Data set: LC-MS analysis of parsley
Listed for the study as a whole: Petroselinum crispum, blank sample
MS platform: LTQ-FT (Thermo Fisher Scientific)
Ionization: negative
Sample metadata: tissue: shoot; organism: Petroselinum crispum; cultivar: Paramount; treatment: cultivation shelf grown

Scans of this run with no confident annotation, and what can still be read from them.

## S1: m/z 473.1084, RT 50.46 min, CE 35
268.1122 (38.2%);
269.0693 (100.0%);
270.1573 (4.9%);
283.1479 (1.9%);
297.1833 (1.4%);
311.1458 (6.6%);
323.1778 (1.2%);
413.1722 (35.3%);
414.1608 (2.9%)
Composition C23H21O11-; not identified further. This scan alone may not settle the call.

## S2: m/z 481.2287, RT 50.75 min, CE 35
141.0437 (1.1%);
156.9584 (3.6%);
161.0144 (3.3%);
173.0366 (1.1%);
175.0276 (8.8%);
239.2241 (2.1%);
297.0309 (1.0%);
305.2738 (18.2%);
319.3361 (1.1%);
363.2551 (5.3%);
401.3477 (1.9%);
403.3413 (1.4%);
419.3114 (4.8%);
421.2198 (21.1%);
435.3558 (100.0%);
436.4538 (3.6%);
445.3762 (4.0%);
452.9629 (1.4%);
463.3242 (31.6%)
Best ion formula, uncertain: C21H37O12-. This scan alone may not settle the call. Much of the strong signal is not assigned to this ion.

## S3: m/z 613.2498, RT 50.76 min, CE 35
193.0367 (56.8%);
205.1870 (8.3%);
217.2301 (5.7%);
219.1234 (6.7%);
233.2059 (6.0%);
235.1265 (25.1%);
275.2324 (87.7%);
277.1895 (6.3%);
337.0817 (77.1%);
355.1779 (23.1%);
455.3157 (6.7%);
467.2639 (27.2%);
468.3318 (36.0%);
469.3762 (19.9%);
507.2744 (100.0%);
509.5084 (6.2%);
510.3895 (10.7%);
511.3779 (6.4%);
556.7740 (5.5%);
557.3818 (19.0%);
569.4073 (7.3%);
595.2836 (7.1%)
Best ion formula, uncertain: C29H32F3N8O4-. This scan alone may not settle the call.
